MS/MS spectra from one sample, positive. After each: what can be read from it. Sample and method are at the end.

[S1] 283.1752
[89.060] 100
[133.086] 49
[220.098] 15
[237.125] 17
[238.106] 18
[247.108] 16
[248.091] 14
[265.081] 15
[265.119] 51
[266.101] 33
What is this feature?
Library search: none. No formula scored well. By mass alone: 133.086 C6H13O3+, 89.060 C4H9O2+. Commonly read as 133.086 (polyethylene glycol unit), 89.060 (polyethylene glycol unit), though other structures fit. RT 1.7 min.

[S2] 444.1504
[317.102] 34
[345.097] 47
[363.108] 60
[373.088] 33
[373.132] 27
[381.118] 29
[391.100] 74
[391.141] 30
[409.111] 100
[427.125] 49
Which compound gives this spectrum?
Ion C19H26NO11+, likely [M+NH4]+ of C19H22O11; structure open. (p = 0.97). RT 2.4 min.
Assigned peaks: m/z 427.125 C19H23O11+ (NH3 lost) | m/z 381.118 C18H21O9+ (CH5NO2 lost) | m/z 363.108 C18H19O8+ (CH7NO3 lost) | m/z 345.097 C18H17O7+ (CH9NO4 lost) | m/z 317.102 C17H17O6+

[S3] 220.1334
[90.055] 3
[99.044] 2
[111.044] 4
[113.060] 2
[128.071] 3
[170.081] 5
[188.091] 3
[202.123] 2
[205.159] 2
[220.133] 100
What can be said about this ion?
Ion C13H18NO2+, likely [M+H]+ of C13H17NO2; structure open. (p = 0.76). RT 1.9 min.
Assigned peaks: m/z 220.133 C13H18NO2+ (precursor) | m/z 202.123 C13H16NO+ (H2O lost) | m/z 128.071 C6H10NO2+ (C7H8 lost) | m/z 113.060 C6H9O2+ | m/z 111.044 C6H7O2+ | m/z 99.044 C5H7O2+ | m/z 90.055 C3H8NO2+

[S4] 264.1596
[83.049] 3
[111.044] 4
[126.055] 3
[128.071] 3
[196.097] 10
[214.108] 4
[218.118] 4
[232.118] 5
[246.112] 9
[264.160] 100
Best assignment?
Tentative composition C15H22NO3+. (p = 0.81). RT 1.8 min.
Assigned peaks: m/z 264.160 C15H22NO3+ (precursor) | m/z 218.118 C13H16NO2+ (C2H6O lost) | m/z 196.097 C10H14NO3+ (C5H8 lost) | m/z 128.071 C6H10NO2+ | m/z 126.055 C6H8NO2+ | m/z 111.044 C6H7O2+ | m/z 83.049 C5H7O+

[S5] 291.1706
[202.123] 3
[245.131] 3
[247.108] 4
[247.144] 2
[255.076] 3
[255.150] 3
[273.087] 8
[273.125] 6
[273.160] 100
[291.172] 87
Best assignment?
Tentatively Procaterol, CCC(NC(C)C)C(O)c1ccc(O)c2nc(O)ccc12 or a related isomer (C16H22N2O3, [M+H]+). (p = 0.62). RT 2.0 min.
Possible structures for C16H22N2O3 [M+H]+ (probability): Procaterol, CCC(NC(C)C)C(O)c1ccc(O)c2nc(O)ccc12, p=38% | CC1CC23NC4CCN2C(=O)CCC32C(CC(=O)C42)C1O (in silico), p=3% | none of these, p=59%
Assigned peaks: m/z 291.172 C16H23N2O3+ (precursor) | m/z 273.160 C16H21N2O2+ (H2O lost) | m/z 247.108 C13H15N2O3+ (C3H8 lost)

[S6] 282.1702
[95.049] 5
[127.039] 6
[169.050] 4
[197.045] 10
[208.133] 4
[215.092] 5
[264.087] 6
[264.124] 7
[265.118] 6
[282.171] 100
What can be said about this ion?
Ion C15H24NO4+, likely [M+H]+ of C15H23NO4; structure open. RT 2.5 min.

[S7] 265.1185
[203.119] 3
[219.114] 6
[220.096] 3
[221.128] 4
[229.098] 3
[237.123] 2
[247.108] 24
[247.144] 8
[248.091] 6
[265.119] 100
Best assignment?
Ion formula C13H17N2O4+; adduct and structure open. A better scan would help confirm this. (p = 0.98). RT 2.0 min.
Assigned peaks: m/z 265.119 C13H17N2O4+ (precursor) | m/z 248.091 C13H14NO4+ (NH3 lost) | m/z 247.108 C13H15N2O3+ (H2O lost) | m/z 237.123 C12H17N2O3+ (CO lost) | m/z 229.098 C13H13N2O2+ (2 H2O lost) | m/z 221.128 C12H17N2O2+ (CO2 lost) | m/z 219.114 C12H15N2O2+ (CH2O2 lost) | m/z 203.119 C12H15N2O+ (CH2O3 lost)

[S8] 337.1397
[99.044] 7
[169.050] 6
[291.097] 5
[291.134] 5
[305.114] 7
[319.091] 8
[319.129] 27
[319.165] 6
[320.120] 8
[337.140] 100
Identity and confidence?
Ion C16H21N2O6+, likely [M+H]+ of C16H20N2O6; structure open. (p = 0.84). RT 1.8 min.
Assigned peaks: m/z 337.140 C16H21N2O6+ (precursor) | m/z 319.129 C16H19N2O5+ (H2O lost) | m/z 305.114 C15H17N2O5+ (CH4O lost) | m/z 291.134 C15H19N2O4+ (CH2O2 lost) | m/z 291.097 C14H15N2O5+ (C2H6O lost) | m/z 169.050 C8H9O4+ | m/z 99.044 C5H7O2+

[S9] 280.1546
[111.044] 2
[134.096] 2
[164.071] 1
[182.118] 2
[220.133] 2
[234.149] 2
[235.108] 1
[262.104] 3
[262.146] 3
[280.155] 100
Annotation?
Ion formula C15H22NO4+; adduct and structure open. (p = 0.95). RT 1.7 min.
Assigned peaks: m/z 280.155 C15H22NO4+ (precursor) | m/z 234.149 C14H20NO2+ (CH2O2 lost) | m/z 220.133 C13H18NO2+ (C2H4O2 lost) | m/z 182.118 C10H16NO2+ (C5H6O2 lost) | m/z 164.071 C9H10NO2+ | m/z 134.096 C9H12N+ | m/z 111.044 C6H7O2+

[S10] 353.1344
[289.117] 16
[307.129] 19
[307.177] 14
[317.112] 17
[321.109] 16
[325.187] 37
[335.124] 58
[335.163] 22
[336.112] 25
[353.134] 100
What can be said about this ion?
Tentative composition C16H21N2O7+. (p = 0.85). RT 2.1 min.
Assigned peaks: m/z 353.134 C16H21N2O7+ (precursor) | m/z 335.124 C16H19N2O6+ (H2O lost) | m/z 321.109 C15H17N2O6+ (CH4O lost) | m/z 307.129 C15H19N2O5+ (CH2O2 lost) | m/z 289.117 C12H19NO7+•

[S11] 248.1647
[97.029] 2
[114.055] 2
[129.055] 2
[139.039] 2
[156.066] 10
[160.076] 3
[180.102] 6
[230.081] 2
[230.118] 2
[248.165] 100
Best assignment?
Ion formula C15H22NO2+; adduct and structure open. RT 1.9 min.

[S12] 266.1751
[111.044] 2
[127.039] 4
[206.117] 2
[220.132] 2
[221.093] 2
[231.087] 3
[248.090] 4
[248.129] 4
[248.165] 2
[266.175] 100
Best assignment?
Tentative composition C15H24NO3+. RT 1.7 min.

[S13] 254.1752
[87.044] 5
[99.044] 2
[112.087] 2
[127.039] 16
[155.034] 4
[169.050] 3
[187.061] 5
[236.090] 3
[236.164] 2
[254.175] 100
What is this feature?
Tentative composition C14H24NO3+. (p = 0.65). RT 1.6 min.
Assigned peaks: m/z 254.175 C14H24NO3+ (precursor) | m/z 236.164 C14H22NO2+ (H2O lost) | m/z 127.039 C6H7O3+ | m/z 99.044 C5H7O2+ | m/z 87.044 C4H7O2+

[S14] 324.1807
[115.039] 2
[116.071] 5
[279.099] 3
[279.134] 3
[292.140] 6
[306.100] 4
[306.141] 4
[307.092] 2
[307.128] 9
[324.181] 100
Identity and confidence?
Tentative composition C17H26NO5+. A better scan would help confirm this. RT 1.6 min.

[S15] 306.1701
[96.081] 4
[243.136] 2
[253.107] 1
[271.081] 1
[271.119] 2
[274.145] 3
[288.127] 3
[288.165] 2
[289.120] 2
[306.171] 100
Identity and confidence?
Ion C17H24NO4+, likely [M+H]+ of C17H23NO4; structure open. RT 2.0 min.

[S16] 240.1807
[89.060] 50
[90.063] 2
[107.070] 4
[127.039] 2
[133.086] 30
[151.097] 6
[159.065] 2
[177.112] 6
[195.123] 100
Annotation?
[M+NH4]+ of C10H22O5, probably 3,6,9,12-Tetraoxatetradecan-1-ol, CCOCCOCCOCCOCCO. Class: Organooxygen compounds. (p = 0.73). RT 1.8 min.
Possible structures for C10H22O5 [M+NH4]+ (probability): 3,6,9,12-Tetraoxatetradecan-1-ol, CCOCCOCCOCCOCCO, p=73% | none of these, p=27%
Assigned peaks: m/z 195.123 C8H19O5+ (C2H7N lost) | m/z 177.112 C8H17O4+ (C2H9NO lost) | m/z 151.097 C6H15O4+ from *OCCOCCOCCO | m/z 107.070 C4H11O3+ from *OCCOCCO | m/z 89.060 C4H9O2+

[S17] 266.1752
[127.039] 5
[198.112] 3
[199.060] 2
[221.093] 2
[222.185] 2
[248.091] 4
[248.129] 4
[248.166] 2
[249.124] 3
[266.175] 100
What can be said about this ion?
Tentative composition C15H24NO3+. RT 2.2 min.

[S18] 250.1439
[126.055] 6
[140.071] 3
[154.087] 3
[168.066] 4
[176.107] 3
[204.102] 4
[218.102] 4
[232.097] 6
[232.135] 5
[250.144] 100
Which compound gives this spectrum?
Ion formula C14H20NO3+; adduct and structure open. (p = 0.99). RT 1.8 min.
Assigned peaks: m/z 250.144 C14H20NO3+ (precursor) | m/z 204.102 C12H14NO2+ (C2H6O lost) | m/z 176.107 C11H14NO+ (C3H6O2 lost) | m/z 168.066 C8H10NO3+ (C6H10 lost) | m/z 154.087 C8H12NO2+ (C6H8O lost) | m/z 140.071 C7H10NO2+ | m/z 126.055 C6H8NO2+

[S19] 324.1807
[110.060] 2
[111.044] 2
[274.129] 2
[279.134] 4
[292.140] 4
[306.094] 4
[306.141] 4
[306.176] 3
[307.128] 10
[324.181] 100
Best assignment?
Tentative composition C17H26NO5+. This ion alone may not settle the call. RT 1.9 min.

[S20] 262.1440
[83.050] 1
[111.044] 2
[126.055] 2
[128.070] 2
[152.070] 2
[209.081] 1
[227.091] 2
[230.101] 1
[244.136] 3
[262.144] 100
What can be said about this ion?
Ion C15H20NO3+, likely [M+H]+ of C15H19NO3; structure open. A better scan would help confirm this. (p = 0.74). RT 2.1 min.
Assigned peaks: m/z 262.144 C15H20NO3+ (precursor) | m/z 152.070 C8H10NO2+ | m/z 128.070 C6H10NO2+ | m/z 126.055 C6H8NO2+ | m/z 111.044 C6H7O2+ | m/z 83.050 C5H7O+

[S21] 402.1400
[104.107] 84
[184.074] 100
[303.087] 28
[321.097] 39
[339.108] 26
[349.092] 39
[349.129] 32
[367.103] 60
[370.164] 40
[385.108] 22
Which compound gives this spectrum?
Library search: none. Formula candidates: C17H24NO10+ (score 0.65, explains 69%). If C17H24NO10+: peaks explained: 367.103 C17H19O9+, 349.092 C17H17O8+, 339.108 C16H19O8+, 321.097 C16H17O7+, 303.087 C16H15O6+. Losses from the precursor: H2O + NH3 to 367.103. RT 2.5 min.

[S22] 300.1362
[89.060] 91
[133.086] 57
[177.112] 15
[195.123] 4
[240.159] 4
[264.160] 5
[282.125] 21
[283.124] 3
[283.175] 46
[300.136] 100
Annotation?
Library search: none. No formula scored well. Losses from the precursor: H2O to 282.125. By mass alone: 133.086 C6H13O3+, 89.060 C4H9O2+. Commonly read as 133.086 (polyethylene glycol unit), 89.060 (polyethylene glycol unit), though other structures fit. RT 1.9 min.

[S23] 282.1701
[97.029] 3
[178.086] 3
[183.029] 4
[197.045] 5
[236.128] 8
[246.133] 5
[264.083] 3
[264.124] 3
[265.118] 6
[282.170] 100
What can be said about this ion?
Ion C15H24NO4+, likely [M+H]+ of C15H23NO4; structure open. (p = 0.78). RT 1.9 min.
Assigned peaks: m/z 282.170 C15H24NO4+ (precursor) | m/z 236.128 C13H18NO3+ (C2H6O lost) | m/z 178.086 C10H12NO2+ | m/z 97.029 C5H5O2+

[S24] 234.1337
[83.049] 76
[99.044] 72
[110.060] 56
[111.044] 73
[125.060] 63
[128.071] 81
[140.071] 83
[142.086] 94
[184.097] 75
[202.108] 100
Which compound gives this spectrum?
Tentatively N-(4-hydroxy-2,5-dimethoxy-6-methyloxan-3-yl)acetamide, COC1OC(C)C(OC)C(O)C1NC(C)=O or a related isomer (C10H19NO5, [M+H]+). (p = 0.50). RT 1.9 min.
Assigned peaks: m/z 202.108 C9H16NO4+ (CH4O lost) | m/z 184.097 C9H14NO3+ (CH6O2 lost) | m/z 142.086 C7H12NO2+ (C3H8O3 lost) | m/z 140.071 C7H10NO2+ (C3H10O3 lost) | m/z 128.071 C6H10NO2+ | m/z 125.060 C7H9O2+ | m/z 111.044 C6H7O2+ | m/z 110.060 C6H8NO+ | m/z 99.044 C5H7O2+ | m/z 83.049 C5H7O+

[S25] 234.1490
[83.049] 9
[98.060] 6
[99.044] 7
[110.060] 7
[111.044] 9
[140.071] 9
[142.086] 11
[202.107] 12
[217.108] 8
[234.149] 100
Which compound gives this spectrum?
Ion formula C14H20NO2+; adduct and structure open. A better scan would help confirm this. (p = 0.98). RT 1.8 min.
Assigned peaks: m/z 234.149 C14H20NO2+ (precursor) | m/z 142.086 C7H12NO2+ (C7H8 lost) | m/z 140.071 C7H10NO2+ (C7H10 lost) | m/z 111.044 C6H7O2+ | m/z 110.060 C6H8NO+ | m/z 99.044 C5H7O2+ | m/z 98.060 C5H8NO+ | m/z 83.049 C5H7O+

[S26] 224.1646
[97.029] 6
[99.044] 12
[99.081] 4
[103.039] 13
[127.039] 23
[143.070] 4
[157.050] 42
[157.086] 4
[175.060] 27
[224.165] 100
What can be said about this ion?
Tentative composition C13H22NO2+. This ion alone may not settle the call. RT 1.9 min.

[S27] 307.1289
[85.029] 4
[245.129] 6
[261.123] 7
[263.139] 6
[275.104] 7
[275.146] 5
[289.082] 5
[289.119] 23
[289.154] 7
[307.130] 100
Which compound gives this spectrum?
Ion formula C15H19N2O5+; adduct and structure open. A better scan would help confirm this. (p = 0.97). RT 2.2 min.
Assigned peaks: m/z 307.130 C15H19N2O5+ (precursor) | m/z 289.119 C15H17N2O4+ (H2O lost) | m/z 275.104 C14H15N2O4+ (CH4O lost) | m/z 263.139 C14H19N2O3+ (CO2 lost) | m/z 261.123 C14H17N2O3+ (CH2O2 lost) | m/z 245.129 C14H17N2O2+ (CH2O3 lost) | m/z 85.029 C4H5O2+

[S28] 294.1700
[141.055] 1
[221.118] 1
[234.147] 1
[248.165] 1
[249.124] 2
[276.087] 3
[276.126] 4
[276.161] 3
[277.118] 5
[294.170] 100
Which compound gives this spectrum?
Tentative composition C16H24NO4+. (p = 0.66). RT 2.3 min.
Assigned peaks: m/z 294.170 C16H24NO4+ (precursor) | m/z 276.161 C16H22NO3+ (H2O lost) | m/z 248.165 C15H22NO2+ (CH2O2 lost) | m/z 221.118 C13H17O3+ (C3H7NO lost) | m/z 141.055 C7H9O3+

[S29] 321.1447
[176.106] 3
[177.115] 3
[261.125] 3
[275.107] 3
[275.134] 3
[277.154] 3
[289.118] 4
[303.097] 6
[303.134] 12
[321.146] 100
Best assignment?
Ion C16H21N2O5+, likely [M+H]+ of C16H20N2O5; structure open. (p = 0.77). RT 2.1 min.
Assigned peaks: m/z 321.146 C16H21N2O5+ (precursor) | m/z 303.134 C16H19N2O4+ (H2O lost) | m/z 289.118 C15H17N2O4+ (CH4O lost) | m/z 277.154 C15H21N2O3+ (CO2 lost) | m/z 177.115 C11H15NO+• | m/z 176.106 C11H14NO+

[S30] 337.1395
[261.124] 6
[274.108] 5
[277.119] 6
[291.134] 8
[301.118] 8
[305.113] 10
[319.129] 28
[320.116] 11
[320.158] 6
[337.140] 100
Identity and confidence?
Ion C16H21N2O6+, likely [M+H]+ of C16H20N2O6; structure open. (p = 0.76). RT 2.3 min.
Assigned peaks: m/z 337.140 C16H21N2O6+ (precursor) | m/z 319.129 C16H19N2O5+ (H2O lost) | m/z 305.113 C15H17N2O5+ (CH4O lost) | m/z 301.118 C16H17N2O4+ (2 H2O lost) | m/z 291.134 C15H19N2O4+ (CH2O2 lost) | m/z 277.119 C14H17N2O4+ (C2H4O2 lost) | m/z 274.108 C15H16NO4+ (CH5NO2 lost) | m/z 261.124 C14H17N2O3+ (C2H4O3 lost)

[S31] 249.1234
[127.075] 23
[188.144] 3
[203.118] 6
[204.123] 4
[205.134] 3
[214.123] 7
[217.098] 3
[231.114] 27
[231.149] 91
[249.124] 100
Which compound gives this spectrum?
Ion formula C13H17N2O3+; adduct and structure open. RT 2.3 min.

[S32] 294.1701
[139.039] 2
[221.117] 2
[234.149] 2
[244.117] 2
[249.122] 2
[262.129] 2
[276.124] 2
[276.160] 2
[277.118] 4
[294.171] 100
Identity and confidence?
Tentative composition C16H24NO4+. (p = 0.57). RT 1.9 min.
Assigned peaks: m/z 294.171 C16H24NO4+ (precursor) | m/z 276.160 C16H22NO3+ (H2O lost) | m/z 234.149 C14H20NO2+ (C2H4O2 lost) | m/z 221.117 C13H17O3+ (C3H7NO lost) | m/z 139.039 C7H7O3+

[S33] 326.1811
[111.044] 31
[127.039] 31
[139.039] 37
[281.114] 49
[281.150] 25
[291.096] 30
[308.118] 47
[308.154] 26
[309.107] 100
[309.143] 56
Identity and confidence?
Tentative composition C13H28NO8+. The call may need more than this one scan. RT 1.7 min.

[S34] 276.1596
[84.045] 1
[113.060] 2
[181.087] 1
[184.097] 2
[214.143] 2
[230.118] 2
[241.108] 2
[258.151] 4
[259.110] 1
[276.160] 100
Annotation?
Ion formula C16H22NO3+; adduct and structure open. (p = 1.00). RT 2.3 min.
Assigned peaks: m/z 276.160 C16H22NO3+ (precursor) | m/z 230.118 C14H16NO2+ (C2H6O lost) | m/z 184.097 C9H14NO3+ (C7H8 lost) | m/z 181.087 C10H13O3+ (C6H9N lost) | m/z 113.060 C6H9O2+ | m/z 84.045 C4H6NO+

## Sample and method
Source given for the study: Ocean Environmental Samples
Mass spectrometer: Q Exactive
This injection: method: Q Exactive
Project: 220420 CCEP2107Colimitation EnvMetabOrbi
